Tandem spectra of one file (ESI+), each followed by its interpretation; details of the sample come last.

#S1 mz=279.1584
{96.0915; 52 | 115.9057; 55 | 149.0230; 999 [C8H5O3+ (loss of C8H18O)] | 158.9033; 94 | 196.9258; 85 | 220.8855; 63 | 220.9701; 325 | 235.0659; 54 | 260.0545; 42 | 261.2197; 58}
Interpretation: Ion C16H23O4+, likely [M+H]+ of C16H22O4; structure open. A better scan would help confirm this. tR 0.3 min.
Chance of each structure for C16H22O4 [M+H]+: Octyl hydrogen phthalate, CCCCCCCCOC(=O)c1ccccc1C(=O)O, p=0.21 | Diisobutyl phthalate, CC(C)COC(=O)c1ccccc1C(=O)OCC(C)C, p=0.03 | MEHP, CCCCC(CC)COC(=O)c1ccccc1C(=O)O, p=0.03 | Dibutyl phthalate, CCCCOC(=O)c1ccccc1C(=O)OCCCC, p=0.03 | none of these, p=0.70

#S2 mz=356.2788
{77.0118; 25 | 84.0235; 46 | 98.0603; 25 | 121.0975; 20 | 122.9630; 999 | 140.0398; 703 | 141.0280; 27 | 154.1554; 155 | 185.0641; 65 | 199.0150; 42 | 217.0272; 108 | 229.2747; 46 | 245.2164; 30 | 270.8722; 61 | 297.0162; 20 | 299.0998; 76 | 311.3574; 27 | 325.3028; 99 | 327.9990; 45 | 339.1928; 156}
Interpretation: Best ion formula, uncertain: C20H38NO4+. A better scan would help confirm this. Much of the strong signal is not assigned to this ion. tR 0.5 min.

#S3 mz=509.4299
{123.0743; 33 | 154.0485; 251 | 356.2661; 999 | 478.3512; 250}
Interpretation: Formula candidates: C30H57N2O4+, score 0.26. tR 0.6 min.

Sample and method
Organism: Homo sapiens
Acquired on: LTQ Velos ETD
Material: blood plasma
Clinical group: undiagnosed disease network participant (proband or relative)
Method: LC-MS/MS lipidomics positive mode
Project: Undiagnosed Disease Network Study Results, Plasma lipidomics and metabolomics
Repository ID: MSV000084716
